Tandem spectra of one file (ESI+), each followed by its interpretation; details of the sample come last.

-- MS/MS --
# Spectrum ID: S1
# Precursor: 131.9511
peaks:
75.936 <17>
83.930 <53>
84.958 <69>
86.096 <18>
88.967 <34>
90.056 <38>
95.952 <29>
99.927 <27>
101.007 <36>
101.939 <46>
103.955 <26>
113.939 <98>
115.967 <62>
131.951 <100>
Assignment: Neutral losses: H2O to 113.939, CO to 103.955, CH2O to 101.939. Retention time: 4.6 min.

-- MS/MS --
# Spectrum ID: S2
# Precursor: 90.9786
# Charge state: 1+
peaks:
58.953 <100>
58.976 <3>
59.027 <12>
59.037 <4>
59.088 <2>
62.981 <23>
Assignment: Reads as inorganic or metal-containing ion. Confidence 0.80. Retention time: 4.6 min.

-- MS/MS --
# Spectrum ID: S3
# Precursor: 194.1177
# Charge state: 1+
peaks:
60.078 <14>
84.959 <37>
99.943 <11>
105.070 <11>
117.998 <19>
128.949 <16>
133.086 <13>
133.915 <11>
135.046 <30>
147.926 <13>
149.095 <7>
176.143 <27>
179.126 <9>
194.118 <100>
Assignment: Tentative composition C11H16NO2+. This scan alone may not settle the call. Much of the strong signal is not assigned to this ion. Retention time: 5.1 min.

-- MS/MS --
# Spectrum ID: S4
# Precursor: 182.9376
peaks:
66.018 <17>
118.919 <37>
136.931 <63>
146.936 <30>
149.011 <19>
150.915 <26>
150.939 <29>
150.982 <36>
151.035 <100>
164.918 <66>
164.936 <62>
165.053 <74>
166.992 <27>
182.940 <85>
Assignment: Tentative composition C5H2ClNaO2P+. This scan alone may not settle the call. Retention time: 4.6 min.

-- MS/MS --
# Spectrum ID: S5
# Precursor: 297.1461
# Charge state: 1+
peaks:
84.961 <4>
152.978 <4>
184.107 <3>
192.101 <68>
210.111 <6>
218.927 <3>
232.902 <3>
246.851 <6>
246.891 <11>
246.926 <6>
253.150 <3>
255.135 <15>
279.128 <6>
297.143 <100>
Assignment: Likely formula C14H20N2O5 ([M+H]+, ion C14H21N2O5+). Likely class: Carboxylic acids and derivatives. This scan alone may not settle the call. Confidence 0.79. Retention time: 4.5 min.
Ranked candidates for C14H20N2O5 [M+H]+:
  CC(=O)NC(CCCCn1cc(O)c(=O)cc1C)C(=O)O (in silico): 0.07
  CC(=O)NC(CCCCn1ccc(=O)c(O)c1C)C(=O)O (in silico): 0.03
  not listed: 0.90
Peak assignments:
  192.101 = C11H14NO2+
  210.111 = C11H16NO3+ loss of C3H5NO2
  255.135 = C12H19N2O4+ loss of C2H2O
  297.143 = C14H21N2O5+ (precursor)

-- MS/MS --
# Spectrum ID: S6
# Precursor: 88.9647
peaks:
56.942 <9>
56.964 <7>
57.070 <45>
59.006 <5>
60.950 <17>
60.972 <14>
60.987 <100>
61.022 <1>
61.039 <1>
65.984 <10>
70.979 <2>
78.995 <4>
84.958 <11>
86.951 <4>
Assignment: Reads as inorganic or metal-containing ion. Confidence 0.80. Retention time: 4.4 min.

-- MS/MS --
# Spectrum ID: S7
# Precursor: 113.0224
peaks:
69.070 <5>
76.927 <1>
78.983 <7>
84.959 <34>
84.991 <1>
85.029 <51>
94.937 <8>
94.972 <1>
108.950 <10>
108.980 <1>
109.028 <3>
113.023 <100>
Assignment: Likely formula C5H4O3 ([M+H]+, ion C5H5O3+). Retention time: 4.2 min.

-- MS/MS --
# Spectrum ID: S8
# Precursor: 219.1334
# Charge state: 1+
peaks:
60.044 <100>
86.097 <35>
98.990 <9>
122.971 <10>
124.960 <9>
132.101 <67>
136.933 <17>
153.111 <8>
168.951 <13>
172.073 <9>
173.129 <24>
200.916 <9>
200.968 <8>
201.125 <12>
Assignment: [M+H]+ of C9H18N2O4; a weak lead is Serylleucine, CC(C)CC(NC(=O)C(N)CO)C(=O)O or something close to it. Likely class: Carboxylic acids and derivatives. This scan alone may not settle the call. Confidence 0.69. Retention time: 4.3 min.
Ranked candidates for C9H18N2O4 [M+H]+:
  Serylleucine, CC(C)CC(NC(=O)C(N)CO)C(=O)O: 0.35
  CCC(C)C(NC(=O)CNCO)C(=O)O (in silico): 0.03
  not listed: 0.62
Peak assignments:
  60.044 = C2H6NO+
  86.097 = C5H12N+
  132.101 = C6H14NO2+ loss of C3H5NO2
  173.129 = C8H17N2O2+ loss of CH2O2

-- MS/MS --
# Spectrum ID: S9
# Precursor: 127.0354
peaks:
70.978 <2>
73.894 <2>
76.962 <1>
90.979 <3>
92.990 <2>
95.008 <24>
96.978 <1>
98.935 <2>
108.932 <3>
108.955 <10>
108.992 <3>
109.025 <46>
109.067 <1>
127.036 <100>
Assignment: Reads as magnesium adduct ion (MgC3H7N2O2+). This scan alone may not settle the call. Confidence 0.51. Retention time: 4.5 min.

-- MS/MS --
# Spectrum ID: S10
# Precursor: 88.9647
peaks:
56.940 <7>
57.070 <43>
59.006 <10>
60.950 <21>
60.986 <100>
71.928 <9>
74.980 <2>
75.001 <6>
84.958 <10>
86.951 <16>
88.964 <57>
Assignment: Reads as inorganic or metal-containing ion. Confidence 0.80. Retention time: 5.0 min.

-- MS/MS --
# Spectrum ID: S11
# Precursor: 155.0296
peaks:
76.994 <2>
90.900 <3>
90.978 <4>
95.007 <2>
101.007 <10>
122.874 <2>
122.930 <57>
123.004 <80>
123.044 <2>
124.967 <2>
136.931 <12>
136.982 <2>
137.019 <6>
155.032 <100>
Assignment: Reads as inorganic or metal-containing ion. This scan alone may not settle the call. Confidence 0.77. Retention time: 4.5 min.

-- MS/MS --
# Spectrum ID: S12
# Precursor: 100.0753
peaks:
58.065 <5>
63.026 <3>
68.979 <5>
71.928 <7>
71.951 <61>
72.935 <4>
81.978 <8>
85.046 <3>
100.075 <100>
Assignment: Tentative composition C5H10NO+. Retention time: 4.5 min.

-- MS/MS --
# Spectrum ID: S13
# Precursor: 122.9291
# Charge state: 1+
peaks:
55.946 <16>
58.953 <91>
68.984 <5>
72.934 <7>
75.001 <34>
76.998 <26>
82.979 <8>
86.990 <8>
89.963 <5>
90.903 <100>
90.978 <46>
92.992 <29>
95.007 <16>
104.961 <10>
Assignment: Reads as inorganic or metal-containing ion. Confidence 0.80. Retention time: 5.0 min.

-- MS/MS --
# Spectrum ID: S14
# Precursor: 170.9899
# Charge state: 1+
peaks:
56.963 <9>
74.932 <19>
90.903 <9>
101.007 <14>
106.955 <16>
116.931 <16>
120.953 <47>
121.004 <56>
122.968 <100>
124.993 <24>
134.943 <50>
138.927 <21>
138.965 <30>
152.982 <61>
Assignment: Reads as inorganic or metal-containing ion. Confidence 0.80. Retention time: 4.5 min.

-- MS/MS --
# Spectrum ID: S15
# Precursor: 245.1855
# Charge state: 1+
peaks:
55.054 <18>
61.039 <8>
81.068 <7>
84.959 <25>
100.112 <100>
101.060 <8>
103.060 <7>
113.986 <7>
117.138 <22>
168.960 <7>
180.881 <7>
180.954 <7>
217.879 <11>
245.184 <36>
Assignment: Likely formula C12H24N2O3 ([M+H]+, ion C12H25N2O3+). Confidence 0.79. Retention time: 4.6 min.
Peak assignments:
  55.054 = C4H7+
  81.068 = C6H9+
  100.112 = C6H14N+
  101.060 = C5H9O2+
  117.138 = C6H17N2+
  245.184 = C12H25N2O3+ (precursor)

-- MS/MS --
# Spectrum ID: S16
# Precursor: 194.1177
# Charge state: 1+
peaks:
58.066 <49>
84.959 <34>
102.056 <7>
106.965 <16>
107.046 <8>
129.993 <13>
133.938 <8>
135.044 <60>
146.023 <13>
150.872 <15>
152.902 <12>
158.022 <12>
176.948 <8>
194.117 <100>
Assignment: Likely formula C11H15NO2 ([M+H]+, ion C11H16NO2+). Retention time: 4.5 min.

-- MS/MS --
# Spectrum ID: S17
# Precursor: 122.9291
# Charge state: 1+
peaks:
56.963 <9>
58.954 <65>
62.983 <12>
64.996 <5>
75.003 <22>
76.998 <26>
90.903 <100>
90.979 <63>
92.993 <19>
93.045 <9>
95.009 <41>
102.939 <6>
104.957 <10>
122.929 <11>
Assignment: Reads as inorganic or metal-containing ion. Confidence 0.80. Retention time: 4.2 min.

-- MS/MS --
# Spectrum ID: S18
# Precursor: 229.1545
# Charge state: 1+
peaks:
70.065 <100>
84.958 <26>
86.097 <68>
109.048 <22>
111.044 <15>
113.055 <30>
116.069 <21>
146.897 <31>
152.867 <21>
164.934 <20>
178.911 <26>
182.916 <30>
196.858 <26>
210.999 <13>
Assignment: Likely formula C11H20N2O3 ([M+H]+, ion C11H21N2O3+). Much of the strong signal is not assigned to this ion. Retention time: 5.0 min.

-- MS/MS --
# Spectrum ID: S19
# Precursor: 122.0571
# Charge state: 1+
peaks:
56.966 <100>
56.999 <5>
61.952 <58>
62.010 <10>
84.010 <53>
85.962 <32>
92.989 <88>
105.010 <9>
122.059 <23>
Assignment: Tentative composition C5H9NNaO+. Another ion of the same compound would help confirm this. Much of the strong signal is not assigned to this ion. Retention time: 4.7 min.

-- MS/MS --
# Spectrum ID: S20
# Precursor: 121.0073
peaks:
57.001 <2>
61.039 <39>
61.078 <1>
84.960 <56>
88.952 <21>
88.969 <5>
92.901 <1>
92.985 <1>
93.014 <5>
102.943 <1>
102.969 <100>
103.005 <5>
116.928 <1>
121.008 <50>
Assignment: Reads as inorganic or metal-containing ion. Confidence 0.80. Retention time: 4.5 min.

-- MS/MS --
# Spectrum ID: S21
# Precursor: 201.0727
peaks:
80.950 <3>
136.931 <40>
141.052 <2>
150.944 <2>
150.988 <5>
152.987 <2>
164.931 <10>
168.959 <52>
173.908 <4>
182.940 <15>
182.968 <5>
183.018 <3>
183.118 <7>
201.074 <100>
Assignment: Reads as inorganic or metal-containing ion. This scan alone may not settle the call. Confidence 0.78. Retention time: 4.5 min.

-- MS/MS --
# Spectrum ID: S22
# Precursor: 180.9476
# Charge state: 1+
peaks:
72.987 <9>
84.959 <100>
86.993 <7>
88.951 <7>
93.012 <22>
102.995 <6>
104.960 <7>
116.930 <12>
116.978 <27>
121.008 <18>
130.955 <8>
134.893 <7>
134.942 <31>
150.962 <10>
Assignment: Reads as inorganic or metal-containing ion. Confidence 0.80. Retention time: 4.2 min.

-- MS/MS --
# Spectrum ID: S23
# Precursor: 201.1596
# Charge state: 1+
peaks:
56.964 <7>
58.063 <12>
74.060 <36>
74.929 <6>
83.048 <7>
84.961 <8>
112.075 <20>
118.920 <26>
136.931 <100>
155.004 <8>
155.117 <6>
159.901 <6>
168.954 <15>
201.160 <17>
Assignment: Tentative composition C10H21N2O2+. This scan alone may not settle the call. Much of the strong signal is not assigned to this ion. Retention time: 4.6 min.

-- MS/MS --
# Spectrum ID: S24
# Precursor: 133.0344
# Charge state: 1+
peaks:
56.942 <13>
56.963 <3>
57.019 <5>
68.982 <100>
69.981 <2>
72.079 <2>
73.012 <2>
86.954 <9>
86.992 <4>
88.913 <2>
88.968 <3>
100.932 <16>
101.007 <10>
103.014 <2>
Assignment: Reads as magnesium adduct ion (MgC3H9O4+). Confidence 0.74. Retention time: 4.9 min.

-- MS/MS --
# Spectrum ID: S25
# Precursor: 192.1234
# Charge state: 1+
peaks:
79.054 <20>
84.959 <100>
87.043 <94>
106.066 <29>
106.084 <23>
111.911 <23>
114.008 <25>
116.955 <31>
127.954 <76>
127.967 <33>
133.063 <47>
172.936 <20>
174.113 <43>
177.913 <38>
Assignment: Neutral losses: H2O to 174.113. Retention time: 4.4 min.

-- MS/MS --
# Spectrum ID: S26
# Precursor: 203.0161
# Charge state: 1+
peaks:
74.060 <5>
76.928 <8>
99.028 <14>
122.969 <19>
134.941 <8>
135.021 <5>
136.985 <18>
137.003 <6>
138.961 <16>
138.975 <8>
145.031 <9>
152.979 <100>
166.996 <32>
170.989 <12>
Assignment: Reads as inorganic or metal-containing ion. Confidence 0.80. Retention time: 5.0 min.

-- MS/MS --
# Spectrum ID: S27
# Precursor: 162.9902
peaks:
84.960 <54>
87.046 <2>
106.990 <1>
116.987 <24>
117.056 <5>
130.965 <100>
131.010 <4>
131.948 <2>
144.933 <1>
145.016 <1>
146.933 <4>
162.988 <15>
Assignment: Reads as inorganic or metal-containing ion. Confidence 0.80. Retention time: 4.4 min.

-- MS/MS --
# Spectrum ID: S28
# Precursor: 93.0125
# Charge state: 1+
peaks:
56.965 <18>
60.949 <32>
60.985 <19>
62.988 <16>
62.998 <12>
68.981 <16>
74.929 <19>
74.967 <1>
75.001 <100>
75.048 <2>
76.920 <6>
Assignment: Neutral losses: H2O to 75.001, CH4O to 60.985. Retention time: 4.8 min.

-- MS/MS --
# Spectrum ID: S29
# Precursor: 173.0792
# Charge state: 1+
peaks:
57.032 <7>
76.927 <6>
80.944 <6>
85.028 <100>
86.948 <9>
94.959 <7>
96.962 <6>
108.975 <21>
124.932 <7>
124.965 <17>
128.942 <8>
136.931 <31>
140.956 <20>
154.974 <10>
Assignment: Reads as inorganic or metal-containing ion. This scan alone may not settle the call. Confidence 0.76. Retention time: 4.3 min.

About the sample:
MS platform: 6545 Q-TOF LC/MS
Run type: pooled QC
Project: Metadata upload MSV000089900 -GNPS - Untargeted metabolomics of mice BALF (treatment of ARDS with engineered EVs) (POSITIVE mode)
